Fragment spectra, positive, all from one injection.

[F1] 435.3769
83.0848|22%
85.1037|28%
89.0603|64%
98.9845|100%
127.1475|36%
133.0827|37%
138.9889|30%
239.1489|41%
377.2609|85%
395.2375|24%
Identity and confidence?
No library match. No formula scored well. Small ions: 127.1475 C9H19+, 89.0603 C4H9O2+, 83.0848 C6H11+. It comes off at 7.3 min.

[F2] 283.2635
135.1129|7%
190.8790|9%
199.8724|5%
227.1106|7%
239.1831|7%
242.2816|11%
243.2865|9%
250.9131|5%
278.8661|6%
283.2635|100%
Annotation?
Composition C18H35O2+; not identified further. This scan alone may not settle the call. It comes off at 7.3 min.

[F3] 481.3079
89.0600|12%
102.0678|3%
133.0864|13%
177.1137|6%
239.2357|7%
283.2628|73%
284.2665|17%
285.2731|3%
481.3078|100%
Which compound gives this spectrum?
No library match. No formula scored well. Small ions: 89.0600 C4H9O2+. It comes off at 7.3 min.

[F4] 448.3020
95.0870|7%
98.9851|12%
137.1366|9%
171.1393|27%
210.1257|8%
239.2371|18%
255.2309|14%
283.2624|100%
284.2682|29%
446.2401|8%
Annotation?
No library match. No formula scored well. It comes off at 7.4 min.

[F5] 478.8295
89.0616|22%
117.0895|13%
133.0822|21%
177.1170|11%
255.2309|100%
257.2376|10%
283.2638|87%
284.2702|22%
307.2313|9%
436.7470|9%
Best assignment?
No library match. No formula scored well. It comes off at 7.4 min.

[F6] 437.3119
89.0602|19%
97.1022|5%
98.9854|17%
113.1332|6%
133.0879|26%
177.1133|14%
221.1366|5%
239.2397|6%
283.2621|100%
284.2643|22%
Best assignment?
Tentative composition C22H45O8+. This scan alone may not settle the call. It comes off at 7.4 min.

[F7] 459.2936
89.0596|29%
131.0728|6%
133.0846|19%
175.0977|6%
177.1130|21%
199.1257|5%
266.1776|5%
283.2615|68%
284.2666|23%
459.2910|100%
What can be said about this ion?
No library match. No formula scored well. Precursor loses C6H8O6 to 283.2615. Small ions: 89.0596 C4H9O2+. It comes off at 7.4 min.

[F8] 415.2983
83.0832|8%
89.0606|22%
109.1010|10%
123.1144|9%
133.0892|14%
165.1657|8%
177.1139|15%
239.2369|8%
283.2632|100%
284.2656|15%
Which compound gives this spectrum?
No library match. No formula scored well. Small ions: 109.1010 C8H13+. It comes off at 7.4 min.

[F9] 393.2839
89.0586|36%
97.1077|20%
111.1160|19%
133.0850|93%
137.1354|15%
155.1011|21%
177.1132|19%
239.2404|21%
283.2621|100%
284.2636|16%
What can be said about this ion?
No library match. Formula candidates: C20H41O7+ 0.35. Small ions: 111.1160 C8H15+, 89.0586 C4H9O2+. It comes off at 7.4 min.

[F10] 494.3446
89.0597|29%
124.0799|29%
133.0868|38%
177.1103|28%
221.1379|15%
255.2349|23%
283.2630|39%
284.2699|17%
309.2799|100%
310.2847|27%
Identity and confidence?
Tentative composition C28H48NO6+. This scan alone may not settle the call. It comes off at 7.4 min.

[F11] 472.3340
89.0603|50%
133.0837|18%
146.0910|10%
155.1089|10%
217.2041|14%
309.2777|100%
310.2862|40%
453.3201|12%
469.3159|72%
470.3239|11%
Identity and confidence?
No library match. No formula scored well. Small ions: 89.0603 C4H9O2+. It comes off at 7.5 min.

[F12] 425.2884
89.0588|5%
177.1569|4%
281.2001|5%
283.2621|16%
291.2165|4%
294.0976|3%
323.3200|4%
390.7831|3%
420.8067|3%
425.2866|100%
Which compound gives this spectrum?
Tentative composition C22H42NaO6+. This scan alone may not settle the call. It comes off at 7.5 min.

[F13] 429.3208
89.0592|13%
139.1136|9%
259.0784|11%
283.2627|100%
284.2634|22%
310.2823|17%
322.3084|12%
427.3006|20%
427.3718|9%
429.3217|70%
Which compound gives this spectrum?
Tentative composition C24H45O6+. This scan alone may not settle the call. It comes off at 7.5 min.

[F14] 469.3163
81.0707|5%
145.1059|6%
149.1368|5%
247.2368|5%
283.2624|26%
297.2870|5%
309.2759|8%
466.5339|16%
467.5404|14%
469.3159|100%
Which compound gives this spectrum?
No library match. No formula scored well. Small ions: 81.0707 C6H9+. It comes off at 7.5 min.

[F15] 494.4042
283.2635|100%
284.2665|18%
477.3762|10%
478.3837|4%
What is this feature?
Composition C26H56NO7+; not identified further. Much of the strong signal is not assigned to this ion. It comes off at 7.5 min.

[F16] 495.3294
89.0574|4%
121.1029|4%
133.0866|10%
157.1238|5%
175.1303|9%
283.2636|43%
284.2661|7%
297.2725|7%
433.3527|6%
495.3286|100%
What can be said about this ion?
Tentative composition C28H47O7+. This scan alone may not settle the call. It comes off at 7.6 min.

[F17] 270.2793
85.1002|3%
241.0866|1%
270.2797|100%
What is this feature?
Composition C17H36NO+; not identified further. This scan alone may not settle the call. It comes off at 7.6 min.

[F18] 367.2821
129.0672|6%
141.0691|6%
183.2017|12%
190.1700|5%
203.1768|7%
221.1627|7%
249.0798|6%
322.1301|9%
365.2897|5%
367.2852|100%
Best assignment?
Tentative composition C22H39O4+. This scan alone may not settle the call. It comes off at 7.6 min.

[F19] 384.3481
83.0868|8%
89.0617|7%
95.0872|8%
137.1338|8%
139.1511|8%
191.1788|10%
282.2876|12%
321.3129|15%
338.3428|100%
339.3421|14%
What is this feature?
C23H46NO3+; most likely C23H45NO3 as [M+H]+. No structure assigned. It comes off at 7.7 min.

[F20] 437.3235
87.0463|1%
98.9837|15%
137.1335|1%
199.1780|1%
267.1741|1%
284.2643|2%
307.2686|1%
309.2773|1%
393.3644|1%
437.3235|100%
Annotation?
Tentative composition C24H46NaO5+. Another ion of the same compound would help confirm this. It comes off at 7.7 min.

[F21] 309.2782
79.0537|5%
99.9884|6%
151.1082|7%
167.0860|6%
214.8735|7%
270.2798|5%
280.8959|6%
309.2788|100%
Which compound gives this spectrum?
Tentative composition C20H37O2+. It comes off at 7.7 min.

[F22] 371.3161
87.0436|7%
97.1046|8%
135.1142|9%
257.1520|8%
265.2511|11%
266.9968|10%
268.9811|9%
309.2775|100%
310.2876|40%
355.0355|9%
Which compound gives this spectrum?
Tentative composition C22H43O4+. It comes off at 7.7 min.

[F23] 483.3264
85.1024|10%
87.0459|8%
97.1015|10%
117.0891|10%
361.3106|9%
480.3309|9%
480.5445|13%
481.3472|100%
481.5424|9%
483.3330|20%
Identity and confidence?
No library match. No formula scored well. Small ions: 97.1015 C7H13+. It comes off at 7.8 min.

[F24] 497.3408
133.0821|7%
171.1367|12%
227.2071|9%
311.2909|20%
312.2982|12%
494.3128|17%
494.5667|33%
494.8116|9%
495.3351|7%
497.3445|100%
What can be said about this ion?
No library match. No formula scored well. It comes off at 7.8 min.

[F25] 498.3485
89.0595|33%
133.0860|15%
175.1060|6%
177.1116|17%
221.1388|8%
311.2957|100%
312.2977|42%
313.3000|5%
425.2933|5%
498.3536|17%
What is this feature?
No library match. No formula scored well. Small ions: 89.0595 C4H9O2+. It comes off at 7.9 min.

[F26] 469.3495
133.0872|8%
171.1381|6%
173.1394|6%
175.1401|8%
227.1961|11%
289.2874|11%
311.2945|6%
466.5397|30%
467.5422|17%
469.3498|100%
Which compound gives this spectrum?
Tentative composition C27H49O6+. This scan alone may not settle the call. It comes off at 7.9 min.

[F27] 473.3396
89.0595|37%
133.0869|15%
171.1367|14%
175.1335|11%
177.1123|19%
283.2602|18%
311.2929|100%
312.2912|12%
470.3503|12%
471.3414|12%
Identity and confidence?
Tentatively Phylloquinone, CC(=CCC1=C(C)C(=O)c2ccccc2C1=O)CCCC(C)CCCC(C)CCCC(C)C or a related isomer (C31H46O2, [M+Na]+). This scan alone may not settle the call. It comes off at 7.9 min.
Candidates for C31H46O2 [M+Na]+, with the chance of each: Phylloquinone, CC(=CCC1=C(C)C(=O)c2ccccc2C1=O)CCCC(C)CCCC(C)CCCC(C)C 51%; none of these 49%

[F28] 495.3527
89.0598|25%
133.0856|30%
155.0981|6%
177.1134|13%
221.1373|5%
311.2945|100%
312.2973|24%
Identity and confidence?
Tentative composition C24H52N2O6P+. This scan alone may not settle the call. It comes off at 7.9 min.

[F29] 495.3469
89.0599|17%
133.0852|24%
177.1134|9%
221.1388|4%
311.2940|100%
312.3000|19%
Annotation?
Tentative composition C30H48NaO4+. Another ion of the same compound would help confirm this. It comes off at 7.9 min.

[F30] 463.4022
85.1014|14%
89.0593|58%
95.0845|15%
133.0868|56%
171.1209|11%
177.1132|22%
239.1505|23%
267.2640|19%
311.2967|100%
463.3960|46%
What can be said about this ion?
Tentative composition C26H55O6+. This scan alone may not settle the call. It comes off at 7.9 min.

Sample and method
Sample origin: Homo sapiens
Acquired on: maXis impact HD
Study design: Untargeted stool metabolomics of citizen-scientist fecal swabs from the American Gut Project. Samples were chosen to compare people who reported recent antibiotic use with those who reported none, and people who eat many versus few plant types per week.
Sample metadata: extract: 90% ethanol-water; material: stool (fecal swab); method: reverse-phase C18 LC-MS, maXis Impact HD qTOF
Data set: American Gut Phase 1 - Metabolomics
Repository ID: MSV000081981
